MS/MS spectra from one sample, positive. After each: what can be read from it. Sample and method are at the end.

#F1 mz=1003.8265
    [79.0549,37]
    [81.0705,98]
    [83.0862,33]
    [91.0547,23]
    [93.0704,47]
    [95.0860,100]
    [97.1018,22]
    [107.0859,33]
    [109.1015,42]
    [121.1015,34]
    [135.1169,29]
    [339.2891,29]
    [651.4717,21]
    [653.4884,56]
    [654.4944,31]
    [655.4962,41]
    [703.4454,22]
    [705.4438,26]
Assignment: Low-mass fragments fit 135.1169 C10H15+, 121.1015 C9H13+, 109.1015 C8H13+, 107.0859 C8H11+, 97.1018 C7H13+, 95.0860 C7H11+, 93.0704 C7H9+, 91.0547 C7H7+, 83.0862 C6H11+, 81.0705 C6H9+, 79.0549 C6H7+. Eluted at 11.0 min.

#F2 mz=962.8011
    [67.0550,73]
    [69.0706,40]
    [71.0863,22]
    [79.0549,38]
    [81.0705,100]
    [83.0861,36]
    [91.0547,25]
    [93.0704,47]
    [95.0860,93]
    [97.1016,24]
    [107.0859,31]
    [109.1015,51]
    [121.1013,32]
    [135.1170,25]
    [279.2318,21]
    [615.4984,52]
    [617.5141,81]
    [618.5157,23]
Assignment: Low-mass fragments fit 135.1170 C10H15+, 121.1013 C9H13+, 109.1015 C8H13+, 107.0859 C8H11+, 97.1016 C7H13+, 95.0860 C7H11+, 93.0704 C7H9+, 91.0547 C7H7+, 83.0861 C6H11+, 81.0705 C6H9+, 79.0549 C6H7+, 71.0863 C5H11+, 69.0706 C5H9+, 67.0550 C5H7+. Eluted at 11.0 min.

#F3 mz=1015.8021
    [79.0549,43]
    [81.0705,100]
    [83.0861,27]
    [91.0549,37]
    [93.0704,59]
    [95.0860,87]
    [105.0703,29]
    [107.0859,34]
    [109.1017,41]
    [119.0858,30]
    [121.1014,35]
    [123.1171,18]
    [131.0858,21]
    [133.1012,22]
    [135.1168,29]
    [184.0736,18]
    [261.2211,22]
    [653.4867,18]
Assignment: Low-mass fragments fit 135.1168 C10H15+, 133.1012 C10H13+, 131.0858 C10H11+, 123.1171 C9H15+, 121.1014 C9H13+, 119.0858 C9H11+, 109.1017 C8H13+, 107.0859 C8H11+, 105.0703 C8H9+, 95.0860 C7H11+, 93.0704 C7H9+, 91.0549 C7H7+, 83.0861 C6H11+, 81.0705 C6H9+, 79.0549 C6H7+. Eluted at 11.0 min.

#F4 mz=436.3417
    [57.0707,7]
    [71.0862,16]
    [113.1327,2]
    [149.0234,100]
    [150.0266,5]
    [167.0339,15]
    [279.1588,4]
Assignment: Ion C26H46NO4+, likely [M+NH4]+ of C26H42O4; structure open. Estimated probability 0.93. Eluted at 11.0 min.
Ranked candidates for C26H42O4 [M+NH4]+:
- Dinonyl phthalate, CCCCCCCCCOC(=O)c1ccccc1C(=O)OCCCCCCCCC, p=0.11
- Octyl decyl phthalate, CCCCCCCCCCOC(=O)c1ccccc1C(=O)OCCCCCCCC, p=0.05
- 1-O-heptyl 2-O-undecyl benzene-1,2-dicarboxylate, CCCCCCCCCCCOC(=O)c1ccccc1C(=O)OCCCCCCC, p=0.04
- bis(2-ethylheptyl) benzene-1,2-dicarboxylate, CCCCCC(CC)COC(=O)c1ccccc1C(=O)OCC(CC)CCCCC, p=0.03
- something else, p=0.77
Assigned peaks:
- m/z 57.0707 C4H9+
- m/z 71.0862 C5H11+
- m/z 149.0234 C8H5O3+
- m/z 167.0339 C8H7O4+
- m/z 279.1588 C16H23O4+

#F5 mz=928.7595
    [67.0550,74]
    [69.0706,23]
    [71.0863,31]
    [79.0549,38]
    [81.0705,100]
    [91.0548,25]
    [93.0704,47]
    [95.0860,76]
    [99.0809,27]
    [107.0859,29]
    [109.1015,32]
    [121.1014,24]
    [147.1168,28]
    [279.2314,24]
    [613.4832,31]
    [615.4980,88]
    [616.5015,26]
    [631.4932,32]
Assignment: Best ion formula, uncertain: C57H102NO8+. Eluted at 11.0 min.
Assigned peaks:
- m/z 67.0550 C5H7+
- m/z 69.0706 C5H9+
- m/z 71.0863 C5H11+
- m/z 79.0549 C6H7+
- m/z 81.0705 C6H9+
- m/z 91.0548 C7H7+
- m/z 93.0704 C7H9+
- m/z 95.0860 C7H11+
- m/z 99.0809 C6H11O+
- m/z 107.0859 C8H11+
- m/z 109.1015 C8H13+
- m/z 121.1014 C9H13+
- m/z 147.1168 C11H15+
- m/z 279.2314 C18H31O2+
- m/z 613.4832 C39H65O5+
- m/z 615.4980 C39H67O5+
- m/z 631.4932 C39H67O6+

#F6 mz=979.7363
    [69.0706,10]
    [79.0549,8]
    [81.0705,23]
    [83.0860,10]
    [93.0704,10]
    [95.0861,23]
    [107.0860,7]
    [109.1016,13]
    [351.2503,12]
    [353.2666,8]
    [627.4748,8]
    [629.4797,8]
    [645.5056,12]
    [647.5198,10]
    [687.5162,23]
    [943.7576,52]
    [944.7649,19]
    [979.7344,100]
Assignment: Low-mass fragments fit 109.1016 C8H13+, 107.0860 C8H11+, 95.0861 C7H11+, 93.0704 C7H9+, 83.0860 C6H11+, 81.0705 C6H9+, 79.0549 C6H7+, 69.0706 C5H9+. Eluted at 11.0 min.

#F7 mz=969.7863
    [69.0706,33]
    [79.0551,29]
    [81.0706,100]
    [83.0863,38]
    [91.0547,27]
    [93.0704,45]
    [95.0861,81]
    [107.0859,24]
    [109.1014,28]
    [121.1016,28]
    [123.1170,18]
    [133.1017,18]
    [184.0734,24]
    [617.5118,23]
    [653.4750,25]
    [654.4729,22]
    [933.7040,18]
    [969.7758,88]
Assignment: Best ion formula, uncertain: C59H105N2O8+. Another ion of the same compound would help confirm this. Estimated probability 0.83. Eluted at 11.0 min.
Assigned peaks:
- m/z 69.0706 C5H9+
- m/z 79.0551 C6H7+
- m/z 81.0706 C6H9+
- m/z 83.0863 C6H11+
- m/z 91.0547 C7H7+
- m/z 93.0704 C7H9+
- m/z 95.0861 C7H11+
- m/z 107.0859 C8H11+
- m/z 109.1014 C8H13+
- m/z 121.1016 C9H13+
- m/z 123.1170 C9H15+
- m/z 133.1017 C10H13+
- m/z 653.4750 C36H65N2O8+
- m/z 654.4729 C40H64NO6+

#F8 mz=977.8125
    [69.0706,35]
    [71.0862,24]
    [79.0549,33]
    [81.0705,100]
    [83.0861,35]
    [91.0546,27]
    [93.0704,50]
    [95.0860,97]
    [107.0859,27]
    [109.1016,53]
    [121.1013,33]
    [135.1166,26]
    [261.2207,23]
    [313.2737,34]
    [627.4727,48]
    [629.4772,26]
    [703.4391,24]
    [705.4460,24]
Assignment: Low-mass fragments fit 135.1166 C10H15+, 121.1013 C9H13+, 109.1016 C8H13+, 107.0859 C8H11+, 95.0860 C7H11+, 93.0704 C7H9+, 91.0546 C7H7+, 83.0861 C6H11+, 81.0705 C6H9+, 79.0549 C6H7+, 71.0862 C5H11+, 69.0706 C5H9+. Eluted at 11.0 min.

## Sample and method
Sample origin: Homo sapiens
Study design: Plasma lipidomics to find lipid biomarkers for non-invasive diagnosis of malignant brain gliomas versus healthy controls. Untargeted LC-MS discovery cohort was analysed, with pooled plasma QC samples run throughout.
Material: plasma
Extract: chloroform/methanol (2:1)
Study: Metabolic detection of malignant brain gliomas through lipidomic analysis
